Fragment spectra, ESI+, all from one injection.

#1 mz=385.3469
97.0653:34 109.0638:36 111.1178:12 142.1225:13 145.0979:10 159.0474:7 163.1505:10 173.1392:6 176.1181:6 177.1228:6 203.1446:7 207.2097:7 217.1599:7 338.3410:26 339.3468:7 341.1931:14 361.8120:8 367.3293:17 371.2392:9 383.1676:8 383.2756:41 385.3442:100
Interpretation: Best ion formula, uncertain: C27H45O+. RT = 9.4 min

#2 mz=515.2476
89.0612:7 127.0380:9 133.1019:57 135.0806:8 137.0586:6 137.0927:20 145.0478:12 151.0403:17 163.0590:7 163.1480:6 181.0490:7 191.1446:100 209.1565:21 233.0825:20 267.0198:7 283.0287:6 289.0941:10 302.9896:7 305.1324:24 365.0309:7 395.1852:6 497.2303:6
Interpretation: The ion is C25H39O11+. A better scan would help confirm this. RT = 3.2 min

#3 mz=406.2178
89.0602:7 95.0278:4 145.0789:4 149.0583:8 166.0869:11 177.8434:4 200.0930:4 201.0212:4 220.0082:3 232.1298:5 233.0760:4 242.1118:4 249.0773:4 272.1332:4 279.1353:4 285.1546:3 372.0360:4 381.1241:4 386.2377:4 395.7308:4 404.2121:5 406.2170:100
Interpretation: Best ion formula, uncertain: C20H33NNaO6+. This ion alone may not settle the call. RT = 3.1 min

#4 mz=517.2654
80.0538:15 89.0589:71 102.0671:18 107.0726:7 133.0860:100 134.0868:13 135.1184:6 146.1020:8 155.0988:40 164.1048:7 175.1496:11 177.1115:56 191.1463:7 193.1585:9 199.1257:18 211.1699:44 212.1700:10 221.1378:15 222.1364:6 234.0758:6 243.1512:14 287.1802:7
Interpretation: Best ion formula, uncertain: C25H41O11+. (p = 0.74). RT = 3.3 min.
Assigned peaks: m/z 89.0589 C4H9O2+ | m/z 133.0860 C6H13O3+ | m/z 177.1115 C8H17O4+ | m/z 193.1585 C13H21O+ | m/z 211.1699 C13H23O2+ | m/z 221.1378 C10H21O5+

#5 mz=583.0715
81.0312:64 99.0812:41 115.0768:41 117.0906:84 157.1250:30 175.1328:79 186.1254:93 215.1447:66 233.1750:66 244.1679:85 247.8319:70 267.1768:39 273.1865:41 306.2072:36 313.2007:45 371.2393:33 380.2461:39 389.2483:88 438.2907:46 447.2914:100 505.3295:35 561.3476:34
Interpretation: Small ions: 99.0812 C6H11O+. RT = 9.1 min

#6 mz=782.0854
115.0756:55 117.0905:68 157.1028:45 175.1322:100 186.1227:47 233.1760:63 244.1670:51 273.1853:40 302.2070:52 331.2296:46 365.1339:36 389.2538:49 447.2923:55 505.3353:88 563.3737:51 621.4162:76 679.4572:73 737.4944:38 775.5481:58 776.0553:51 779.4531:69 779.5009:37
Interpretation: Small ions: 115.0756 C6H11O2+. RT = 8.6 min

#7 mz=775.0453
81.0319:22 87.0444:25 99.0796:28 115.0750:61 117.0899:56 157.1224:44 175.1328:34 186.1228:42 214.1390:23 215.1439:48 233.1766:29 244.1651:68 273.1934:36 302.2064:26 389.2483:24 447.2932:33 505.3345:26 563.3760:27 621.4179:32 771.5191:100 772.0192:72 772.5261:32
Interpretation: Small ions: 157.1224 C9H17O2+, 87.0444 C4H7O2+. RT = 8.6 min

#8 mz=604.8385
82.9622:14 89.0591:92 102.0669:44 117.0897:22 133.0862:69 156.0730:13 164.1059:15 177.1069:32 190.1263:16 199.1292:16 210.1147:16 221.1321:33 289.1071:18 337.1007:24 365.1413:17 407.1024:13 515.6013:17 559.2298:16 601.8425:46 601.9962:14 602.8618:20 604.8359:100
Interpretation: Small ions: 133.0862 C6H13O3+, 89.0591 C4H9O2+. RT = 3.5 min

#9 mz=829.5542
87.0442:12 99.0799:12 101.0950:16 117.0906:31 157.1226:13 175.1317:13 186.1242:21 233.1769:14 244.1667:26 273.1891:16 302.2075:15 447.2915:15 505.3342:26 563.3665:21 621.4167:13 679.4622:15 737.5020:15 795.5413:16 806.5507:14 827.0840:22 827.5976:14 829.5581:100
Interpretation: Small ions: 157.1226 C9H17O2+, 87.0442 C4H7O2+. RT = 9.0 min

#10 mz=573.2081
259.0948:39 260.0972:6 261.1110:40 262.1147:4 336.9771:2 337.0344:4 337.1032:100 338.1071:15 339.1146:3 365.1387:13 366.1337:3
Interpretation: Tentative formulas, best first: C28H33N2O11+ (score 0.14, explains 83%). RT = 4.1 min

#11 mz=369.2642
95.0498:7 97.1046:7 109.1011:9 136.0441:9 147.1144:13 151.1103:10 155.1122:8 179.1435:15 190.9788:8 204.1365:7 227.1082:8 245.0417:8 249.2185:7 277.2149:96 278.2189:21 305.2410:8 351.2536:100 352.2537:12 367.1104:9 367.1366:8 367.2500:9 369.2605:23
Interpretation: Likely formula C21H36O5 ([M+H]+, ion C21H37O5+). (p = 0.78). RT = 5.6 min.
Assigned peaks: m/z 95.0498 C6H7O+ | m/z 109.1011 C8H13+ | m/z 179.1435 C12H19O+ | m/z 277.2149 C18H29O2+ | m/z 351.2536 C21H35O4+ | m/z 369.2605 C21H37O5+ (precursor)

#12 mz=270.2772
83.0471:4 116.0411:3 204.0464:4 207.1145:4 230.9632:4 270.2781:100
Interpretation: Best ion formula, uncertain: C17H36NO+. A better scan would help confirm this. RT = 8.0 min

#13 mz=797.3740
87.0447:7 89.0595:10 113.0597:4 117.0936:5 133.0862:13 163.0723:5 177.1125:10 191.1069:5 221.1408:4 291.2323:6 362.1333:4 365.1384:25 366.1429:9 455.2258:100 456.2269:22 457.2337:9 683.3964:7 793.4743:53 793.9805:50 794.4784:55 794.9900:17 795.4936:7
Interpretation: Small ions: 133.0862 C6H13O3+, 89.0595 C4H9O2+, 87.0447 C4H7O2+. RT = 6.0 min

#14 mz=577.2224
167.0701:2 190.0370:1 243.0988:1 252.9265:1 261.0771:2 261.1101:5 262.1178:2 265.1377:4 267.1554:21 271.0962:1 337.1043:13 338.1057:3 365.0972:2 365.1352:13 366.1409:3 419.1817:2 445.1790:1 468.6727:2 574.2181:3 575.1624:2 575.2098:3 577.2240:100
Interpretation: Best ion formula, uncertain: C27H38NaO12+. A better scan would help confirm this. (p = 0.78). RT = 2.9 min.
Assigned peaks: m/z 167.0701 C9H11O3+ | m/z 243.0988 C13H16NaO3+ | m/z 261.1101 C13H18NaO4+ | m/z 267.1554 C13H24NaO4+ | m/z 271.0962 C16H15O4+ | m/z 337.1043 C18H18NaO5+ | m/z 365.1352 C20H22NaO5+ | m/z 577.2240 C27H38NaO12+ (precursor)

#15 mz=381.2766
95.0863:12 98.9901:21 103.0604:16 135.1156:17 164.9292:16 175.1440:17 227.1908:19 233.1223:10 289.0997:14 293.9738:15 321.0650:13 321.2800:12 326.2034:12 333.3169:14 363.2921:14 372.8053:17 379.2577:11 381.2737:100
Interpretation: Best ion formula, uncertain: C24H38NaO2+. This ion alone may not settle the call. Some main peaks are unassigned, so the spectrum may be mixed. RT = 7.3 min

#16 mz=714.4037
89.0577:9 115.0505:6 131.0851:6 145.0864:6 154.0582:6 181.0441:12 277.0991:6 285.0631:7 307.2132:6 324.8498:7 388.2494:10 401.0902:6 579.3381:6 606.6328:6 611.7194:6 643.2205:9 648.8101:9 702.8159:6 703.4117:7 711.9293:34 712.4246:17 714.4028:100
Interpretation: Small ions: 145.0864 C7H13O3+, 131.0851 C10H11+. RT = 3.6 min

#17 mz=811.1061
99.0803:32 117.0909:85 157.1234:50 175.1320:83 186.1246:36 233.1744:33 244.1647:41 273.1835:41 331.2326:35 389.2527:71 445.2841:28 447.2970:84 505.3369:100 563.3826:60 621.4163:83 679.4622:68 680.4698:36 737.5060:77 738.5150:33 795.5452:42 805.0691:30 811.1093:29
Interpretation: Small ions: 117.0909 C6H13O2+. RT = 8.8 min

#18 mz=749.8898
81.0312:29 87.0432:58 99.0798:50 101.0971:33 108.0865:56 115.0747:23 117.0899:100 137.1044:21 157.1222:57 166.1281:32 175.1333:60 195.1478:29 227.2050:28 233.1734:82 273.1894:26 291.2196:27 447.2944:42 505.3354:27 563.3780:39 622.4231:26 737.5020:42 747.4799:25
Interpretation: Small ions: 157.1222 C9H17O2+, 87.0432 C4H7O2+. RT = 9.4 min

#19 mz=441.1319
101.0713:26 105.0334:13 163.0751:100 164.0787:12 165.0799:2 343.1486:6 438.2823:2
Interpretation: Small ions: 101.0713 C4H9N2O+. Tentative formulas, best first: C19H25N2O8S+ (score 0.29, explains 82%). RT = 6.0 min

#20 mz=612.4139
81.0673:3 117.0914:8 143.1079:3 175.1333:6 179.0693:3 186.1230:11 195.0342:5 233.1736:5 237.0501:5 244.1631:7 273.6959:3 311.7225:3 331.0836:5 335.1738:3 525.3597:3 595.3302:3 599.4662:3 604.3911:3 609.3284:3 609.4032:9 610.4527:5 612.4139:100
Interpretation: Small ions: 117.0914 C6H13O2+. RT = 7.4 min

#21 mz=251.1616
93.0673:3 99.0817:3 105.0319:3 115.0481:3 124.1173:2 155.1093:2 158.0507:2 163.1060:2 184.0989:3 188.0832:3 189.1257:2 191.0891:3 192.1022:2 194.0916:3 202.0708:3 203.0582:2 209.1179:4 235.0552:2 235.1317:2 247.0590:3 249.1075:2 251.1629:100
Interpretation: Best ion formula, uncertain: C13H24NaO3+. A better scan would help confirm this. RT = 3.8 min

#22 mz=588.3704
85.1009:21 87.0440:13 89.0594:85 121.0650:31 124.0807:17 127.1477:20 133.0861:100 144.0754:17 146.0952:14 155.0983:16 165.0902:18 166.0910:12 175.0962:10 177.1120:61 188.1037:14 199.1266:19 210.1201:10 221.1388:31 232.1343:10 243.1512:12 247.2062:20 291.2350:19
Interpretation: Small ions: 133.0861 C6H13O3+, 127.1477 C9H19+, 121.0650 C8H9O+, 89.0594 C4H9O2+, 87.0440 C4H7O2+, 85.1009 C6H13+. RT = 6.1 min

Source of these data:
Organism or sample type: Homo sapiens
Mass spectrometer: maXis
Study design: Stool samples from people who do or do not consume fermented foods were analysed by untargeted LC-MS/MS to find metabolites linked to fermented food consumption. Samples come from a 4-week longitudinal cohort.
Material: feces
Data set: Danone fermentation study
